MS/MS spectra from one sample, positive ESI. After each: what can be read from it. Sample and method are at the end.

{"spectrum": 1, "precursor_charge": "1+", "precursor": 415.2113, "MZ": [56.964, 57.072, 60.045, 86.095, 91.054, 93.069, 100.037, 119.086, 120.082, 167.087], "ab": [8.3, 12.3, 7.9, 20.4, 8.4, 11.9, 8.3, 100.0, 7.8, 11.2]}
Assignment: Small ions: 119.086 C9H11+, 93.069 C7H9+, 91.054 C7H7+, 60.045 C2H6NO+. tR 1.5 min.

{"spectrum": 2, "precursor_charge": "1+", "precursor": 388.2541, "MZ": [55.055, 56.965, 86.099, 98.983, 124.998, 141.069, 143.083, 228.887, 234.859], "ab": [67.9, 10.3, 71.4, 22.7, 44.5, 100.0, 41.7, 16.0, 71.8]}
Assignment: The ion is C16H38NO9+. This scan alone may not settle the call. Some main peaks are unassigned, so the spectrum may be mixed. tR 1.6 min.

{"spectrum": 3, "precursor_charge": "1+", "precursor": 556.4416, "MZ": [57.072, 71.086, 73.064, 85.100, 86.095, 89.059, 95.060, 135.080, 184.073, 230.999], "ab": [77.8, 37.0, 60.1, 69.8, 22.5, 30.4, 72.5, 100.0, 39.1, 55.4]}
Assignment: Small ions: 95.060 C5H7N2+, 89.059 C4H9O2+, 85.100 C6H13+, 71.086 C5H11+. tR 1.5 min.

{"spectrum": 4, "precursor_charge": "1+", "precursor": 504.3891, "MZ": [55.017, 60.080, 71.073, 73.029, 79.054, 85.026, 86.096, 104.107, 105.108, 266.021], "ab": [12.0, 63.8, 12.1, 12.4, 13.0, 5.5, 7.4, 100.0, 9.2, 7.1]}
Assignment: Best ion formula, uncertain: C27H54NO7+. Estimated probability 0.59. tR 1.5 min.
Peak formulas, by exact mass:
  55.017 C3H3O+
  60.080 C3H10N+
  73.029 C3H5O2+
  79.054 C6H7+
  86.096 C5H12N+
  104.107 C5H14NO+
Chance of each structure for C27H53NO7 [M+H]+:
  CCCCCCCCCCCCCCCCC(=O)OCC(O)COC(OCC[N+](C)(C)C)C(=O)[O-] 0.49
  something else 0.51

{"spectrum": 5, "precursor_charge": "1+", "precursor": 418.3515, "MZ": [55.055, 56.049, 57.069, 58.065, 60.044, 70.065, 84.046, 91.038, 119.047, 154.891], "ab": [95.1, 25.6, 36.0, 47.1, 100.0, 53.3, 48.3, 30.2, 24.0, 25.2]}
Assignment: Formula candidates: C23H48NO5+ (54% of fragment height). Small ions: 91.038 C3H7O3+, 70.065 C4H8N+, 60.044 C2H6NO+, 58.065 C3H8N+, 57.069 C4H9+, 56.049 C3H6N+, 55.055 C4H7+. tR 1.6 min.

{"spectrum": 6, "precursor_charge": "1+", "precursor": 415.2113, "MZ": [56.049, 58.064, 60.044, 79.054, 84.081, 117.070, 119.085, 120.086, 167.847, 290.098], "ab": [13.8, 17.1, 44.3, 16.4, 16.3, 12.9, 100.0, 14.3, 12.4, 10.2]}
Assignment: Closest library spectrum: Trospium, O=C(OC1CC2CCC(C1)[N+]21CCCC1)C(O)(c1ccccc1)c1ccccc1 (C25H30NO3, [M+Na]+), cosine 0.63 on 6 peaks; too weak to name it. Small ions: 119.085 C9H11+, 117.070 C9H9+, 84.081 C5H10N+, 79.054 C6H7+, 60.044 C2H6NO+, 58.064 C3H8N+, 56.049 C3H6N+. tR 1.5 min.

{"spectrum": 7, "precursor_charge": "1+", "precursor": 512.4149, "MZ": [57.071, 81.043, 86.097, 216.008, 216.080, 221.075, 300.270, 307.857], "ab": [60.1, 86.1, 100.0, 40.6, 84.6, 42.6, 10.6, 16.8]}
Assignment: The ion is C26H58NO8+. This scan alone may not settle the call. tR 1.6 min.

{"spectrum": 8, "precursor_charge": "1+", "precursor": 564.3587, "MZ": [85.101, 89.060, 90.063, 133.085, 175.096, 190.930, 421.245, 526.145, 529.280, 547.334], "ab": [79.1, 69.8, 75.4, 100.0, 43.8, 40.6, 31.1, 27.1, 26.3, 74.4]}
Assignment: Best ion formula, uncertain: C24H54NO13+. tR 1.5 min.

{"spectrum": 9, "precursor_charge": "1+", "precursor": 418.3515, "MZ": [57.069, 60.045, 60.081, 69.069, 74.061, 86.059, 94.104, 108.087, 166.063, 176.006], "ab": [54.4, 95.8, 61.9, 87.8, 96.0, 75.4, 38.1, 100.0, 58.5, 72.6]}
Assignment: Small ions: 74.061 C3H8NO+, 60.081 C3H10N+, 60.045 C2H6NO+, 57.069 C4H9+. tR 1.6 min.

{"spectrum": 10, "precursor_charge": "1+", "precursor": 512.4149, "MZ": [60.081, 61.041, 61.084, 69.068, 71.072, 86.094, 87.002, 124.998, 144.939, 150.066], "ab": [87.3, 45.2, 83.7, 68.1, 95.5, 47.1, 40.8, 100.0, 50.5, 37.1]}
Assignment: The ion is C26H58NO8+. This scan alone may not settle the call. Some main peaks are unassigned, so the spectrum may be mixed. tR 1.4 min.

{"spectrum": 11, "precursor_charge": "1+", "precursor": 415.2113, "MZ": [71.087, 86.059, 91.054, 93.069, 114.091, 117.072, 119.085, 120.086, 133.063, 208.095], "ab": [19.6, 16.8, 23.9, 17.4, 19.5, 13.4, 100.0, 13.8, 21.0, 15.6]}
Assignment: Best ion formula, uncertain: C24H31O6+. Estimated probability 0.83. tR 1.6 min.
Peak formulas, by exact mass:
  91.054 C7H7+
  93.069 C7H9+
  119.085 C9H11+

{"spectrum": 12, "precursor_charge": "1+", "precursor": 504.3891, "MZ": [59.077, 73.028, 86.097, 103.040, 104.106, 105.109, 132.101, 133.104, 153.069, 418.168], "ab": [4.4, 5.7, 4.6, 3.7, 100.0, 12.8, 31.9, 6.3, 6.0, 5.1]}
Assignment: Likely formula C27H53NO7 ([M+H]+, ion C27H54NO7+). This scan alone may not settle the call. Estimated probability 0.72. tR 1.5 min.
Peak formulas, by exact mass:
  73.028 C3H5O2+
  86.097 C5H12N+
  104.106 C5H14NO+
  153.069 C12H9+
Chance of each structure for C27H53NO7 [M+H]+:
  CCCCCCCCCCCCCCCCC(=O)OCC(O)COC(OCC[N+](C)(C)C)C(=O)[O-] 0.36
  something else 0.64

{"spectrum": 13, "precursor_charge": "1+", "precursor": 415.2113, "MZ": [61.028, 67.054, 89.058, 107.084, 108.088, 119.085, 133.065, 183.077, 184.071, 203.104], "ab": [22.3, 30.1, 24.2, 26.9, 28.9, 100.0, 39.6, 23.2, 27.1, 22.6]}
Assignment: The ion is C24H31O6+. Some main peaks are unassigned, so the spectrum may be mixed. tR 1.5 min.

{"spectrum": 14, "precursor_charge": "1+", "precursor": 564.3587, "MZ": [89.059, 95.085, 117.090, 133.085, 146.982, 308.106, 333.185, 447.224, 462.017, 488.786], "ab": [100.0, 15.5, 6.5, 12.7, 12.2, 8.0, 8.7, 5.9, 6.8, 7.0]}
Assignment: [M+NH4]+ of C24H50O13, probably dodecaethylene glycol, OCCOCCOCCOCCOCCOCCOCCOCCOCCOCCOCCOCCO. Class: Organooxygen compounds. Estimated probability 0.83. tR 1.5 min.
Peak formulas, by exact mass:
  89.059 C4H9O2+ (*CCOCCO)
  95.085 C7H11+
Chance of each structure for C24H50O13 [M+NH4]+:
  dodecaethylene glycol, OCCOCCOCCOCCOCCOCCOCCOCCOCCOCCOCCOCCO 0.83
  something else 0.17

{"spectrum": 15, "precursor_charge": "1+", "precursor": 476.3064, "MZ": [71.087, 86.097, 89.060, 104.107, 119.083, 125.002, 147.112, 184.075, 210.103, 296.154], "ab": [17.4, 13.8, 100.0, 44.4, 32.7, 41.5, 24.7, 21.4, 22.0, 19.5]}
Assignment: Best ion formula, uncertain: C20H46NO11+. This scan alone may not settle the call. Estimated probability 0.73. tR 1.6 min.
Peak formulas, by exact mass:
  89.060 C4H9O2+
  184.075 C12H10NO+
  210.103 C15H14O+•

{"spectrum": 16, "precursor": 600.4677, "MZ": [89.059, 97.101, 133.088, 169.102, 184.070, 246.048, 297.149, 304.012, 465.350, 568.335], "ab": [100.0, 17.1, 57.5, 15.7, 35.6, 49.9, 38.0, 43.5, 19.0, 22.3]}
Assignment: Small ions: 97.101 C7H13+, 89.059 C4H9O2+. tR 1.6 min.

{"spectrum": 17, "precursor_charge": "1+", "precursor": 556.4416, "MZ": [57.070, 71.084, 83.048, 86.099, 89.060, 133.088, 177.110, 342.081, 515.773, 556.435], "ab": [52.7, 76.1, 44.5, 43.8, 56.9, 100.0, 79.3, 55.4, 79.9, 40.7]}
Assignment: Small ions: 89.060 C4H9O2+, 57.070 C4H9+. tR 1.5 min.

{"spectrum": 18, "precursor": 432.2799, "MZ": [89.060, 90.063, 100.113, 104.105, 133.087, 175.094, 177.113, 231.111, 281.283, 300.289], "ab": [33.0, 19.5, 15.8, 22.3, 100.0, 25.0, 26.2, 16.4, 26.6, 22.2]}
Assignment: The ion is C18H42NO10+. This scan alone may not settle the call. tR 1.6 min.

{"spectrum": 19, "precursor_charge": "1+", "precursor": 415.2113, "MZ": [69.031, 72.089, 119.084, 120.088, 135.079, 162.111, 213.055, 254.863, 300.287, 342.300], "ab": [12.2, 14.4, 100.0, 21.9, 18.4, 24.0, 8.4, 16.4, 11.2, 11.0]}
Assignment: Best ion formula, uncertain: C24H31O6+. Some main peaks are unassigned, so the spectrum may be mixed. tR 1.5 min.

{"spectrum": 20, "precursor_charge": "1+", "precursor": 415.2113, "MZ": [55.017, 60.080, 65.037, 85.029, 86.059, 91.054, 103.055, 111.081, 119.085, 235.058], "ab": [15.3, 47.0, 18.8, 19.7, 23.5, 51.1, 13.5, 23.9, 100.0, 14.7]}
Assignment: The ion is C24H31O6+. This scan alone may not settle the call. Estimated probability 0.94. tR 1.5 min.
Peak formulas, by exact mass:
  55.017 C3H3O+
  85.029 C4H5O2+
  91.054 C7H7+
  103.055 C8H7+
  111.081 C7H11O+
  119.085 C9H11+

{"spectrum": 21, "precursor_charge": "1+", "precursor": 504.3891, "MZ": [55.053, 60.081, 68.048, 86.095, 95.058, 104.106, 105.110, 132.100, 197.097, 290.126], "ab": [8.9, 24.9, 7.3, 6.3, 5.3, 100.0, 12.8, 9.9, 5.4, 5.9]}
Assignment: Best ion formula, uncertain: C27H54NO7+. Estimated probability 0.59. tR 1.6 min.
Peak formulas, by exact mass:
  55.053 C4H7+
  60.081 C3H10N+
  104.106 C5H14NO+
  197.097 C14H13O+
Chance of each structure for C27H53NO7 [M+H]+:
  CCCCCCCCCCCCCCCCC(=O)OCC(O)COC(OCC[N+](C)(C)C)C(=O)[O-] 0.49
  something else 0.51

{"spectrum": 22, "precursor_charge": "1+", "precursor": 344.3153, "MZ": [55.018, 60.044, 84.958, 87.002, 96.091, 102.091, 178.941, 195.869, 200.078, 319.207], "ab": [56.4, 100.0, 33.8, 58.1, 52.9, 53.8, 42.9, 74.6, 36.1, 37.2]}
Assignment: The ion is C20H42NO3+. Some main peaks are unassigned, so the spectrum may be mixed. tR 1.5 min.

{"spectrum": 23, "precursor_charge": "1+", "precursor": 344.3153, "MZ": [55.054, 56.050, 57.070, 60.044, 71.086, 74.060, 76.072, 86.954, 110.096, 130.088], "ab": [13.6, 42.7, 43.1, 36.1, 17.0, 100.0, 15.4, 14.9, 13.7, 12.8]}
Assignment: Likely formula C20H41NO3 ([M+H]+, ion C20H42NO3+). Estimated probability 0.78. tR 1.6 min.
Peak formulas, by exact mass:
  55.054 C4H7+
  56.050 C3H6N+
  57.070 C4H9+
  60.044 C2H6NO+
  71.086 C5H11+
  74.060 C3H8NO+
  110.096 C7H12N+

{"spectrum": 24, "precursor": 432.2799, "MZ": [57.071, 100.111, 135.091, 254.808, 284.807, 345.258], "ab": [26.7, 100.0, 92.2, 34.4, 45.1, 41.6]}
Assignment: The ion is C18H42NO10+. This scan alone may not settle the call. Some main peaks are unassigned, so the spectrum may be mixed. tR 1.6 min.

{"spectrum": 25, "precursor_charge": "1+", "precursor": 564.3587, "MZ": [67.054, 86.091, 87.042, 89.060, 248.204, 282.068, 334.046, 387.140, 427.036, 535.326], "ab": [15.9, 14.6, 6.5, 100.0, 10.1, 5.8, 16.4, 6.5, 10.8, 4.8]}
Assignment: [M+NH4]+ of C24H50O13, probably dodecaethylene glycol, OCCOCCOCCOCCOCCOCCOCCOCCOCCOCCOCCOCCO. Estimated probability 0.83. tR 1.5 min.
Peak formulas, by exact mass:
  67.054 C5H7+
  89.060 C4H9O2+ (*CCOCCO)
Chance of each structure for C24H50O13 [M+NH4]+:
  dodecaethylene glycol, OCCOCCOCCOCCOCCOCCOCCOCCOCCOCCOCCOCCO 0.83
  something else 0.17

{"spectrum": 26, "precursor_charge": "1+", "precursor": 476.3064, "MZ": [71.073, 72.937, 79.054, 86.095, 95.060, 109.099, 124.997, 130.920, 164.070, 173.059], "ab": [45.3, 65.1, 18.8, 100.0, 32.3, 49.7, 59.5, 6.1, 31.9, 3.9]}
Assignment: Best ion formula, uncertain: C20H46NO11+. This scan alone may not settle the call. Some main peaks are unassigned, so the spectrum may be mixed. tR 1.6 min.

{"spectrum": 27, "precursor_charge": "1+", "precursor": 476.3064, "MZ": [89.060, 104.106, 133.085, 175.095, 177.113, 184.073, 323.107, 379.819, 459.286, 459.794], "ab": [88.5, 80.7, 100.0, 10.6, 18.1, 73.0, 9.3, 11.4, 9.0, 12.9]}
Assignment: Small ions: 89.060 C4H9O2+. tR 1.6 min.

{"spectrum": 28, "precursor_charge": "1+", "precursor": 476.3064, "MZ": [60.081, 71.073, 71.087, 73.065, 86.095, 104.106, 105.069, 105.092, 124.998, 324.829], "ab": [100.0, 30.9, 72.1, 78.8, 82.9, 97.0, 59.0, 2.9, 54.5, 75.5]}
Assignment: The ion is C20H46NO11+. This scan alone may not settle the call. tR 1.5 min.

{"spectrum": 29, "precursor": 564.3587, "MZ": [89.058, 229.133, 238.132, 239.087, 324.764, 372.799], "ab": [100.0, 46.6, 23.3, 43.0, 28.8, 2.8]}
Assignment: The ion is C24H54NO13+. This scan alone may not settle the call. tR 1.6 min.

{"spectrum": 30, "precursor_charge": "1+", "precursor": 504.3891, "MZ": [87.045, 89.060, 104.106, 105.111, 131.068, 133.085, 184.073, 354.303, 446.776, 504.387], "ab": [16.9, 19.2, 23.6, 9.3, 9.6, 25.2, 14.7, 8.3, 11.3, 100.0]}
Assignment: Small ions: 89.060 C4H9O2+, 87.045 C4H7O2+. tR 1.6 min.

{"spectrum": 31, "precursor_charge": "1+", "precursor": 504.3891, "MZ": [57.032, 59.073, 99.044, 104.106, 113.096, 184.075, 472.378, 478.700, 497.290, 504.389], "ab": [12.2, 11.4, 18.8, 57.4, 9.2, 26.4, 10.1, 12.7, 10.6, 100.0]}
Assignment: Small ions: 113.096 C7H13O+, 104.106 C5H14NO+. tR 1.6 min.

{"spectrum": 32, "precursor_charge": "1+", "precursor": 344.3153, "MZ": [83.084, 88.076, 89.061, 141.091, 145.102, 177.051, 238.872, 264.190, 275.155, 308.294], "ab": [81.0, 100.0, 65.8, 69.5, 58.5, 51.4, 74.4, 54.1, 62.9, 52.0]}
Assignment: The ion is C20H42NO3+. tR 1.5 min.

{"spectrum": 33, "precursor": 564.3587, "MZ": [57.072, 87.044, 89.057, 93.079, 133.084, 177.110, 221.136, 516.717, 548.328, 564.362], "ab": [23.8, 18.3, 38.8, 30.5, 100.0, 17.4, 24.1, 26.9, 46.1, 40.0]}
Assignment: Best ion formula, uncertain: C24H54NO13+. Some main peaks are unassigned, so the spectrum may be mixed. tR 1.6 min.

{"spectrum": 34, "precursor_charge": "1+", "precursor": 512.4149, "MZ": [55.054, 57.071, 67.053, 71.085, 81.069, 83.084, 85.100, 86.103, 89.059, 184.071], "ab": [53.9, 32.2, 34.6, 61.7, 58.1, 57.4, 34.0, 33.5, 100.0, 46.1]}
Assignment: Small ions: 89.059 C4H9O2+, 85.100 C6H13+, 71.085 C5H11+, 57.071 C4H9+, 55.054 C4H7+. tR 1.4 min.

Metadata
Organism: Tunicata
Mass spectrometer: 6545 Q-TOF LC/MS
Preparation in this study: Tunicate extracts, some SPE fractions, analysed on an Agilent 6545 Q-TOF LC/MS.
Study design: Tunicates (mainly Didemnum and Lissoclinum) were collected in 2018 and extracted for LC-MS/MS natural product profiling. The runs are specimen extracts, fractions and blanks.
Method: Agilent 6545 Q-TOF LC/MS
Material: tunicate
Study: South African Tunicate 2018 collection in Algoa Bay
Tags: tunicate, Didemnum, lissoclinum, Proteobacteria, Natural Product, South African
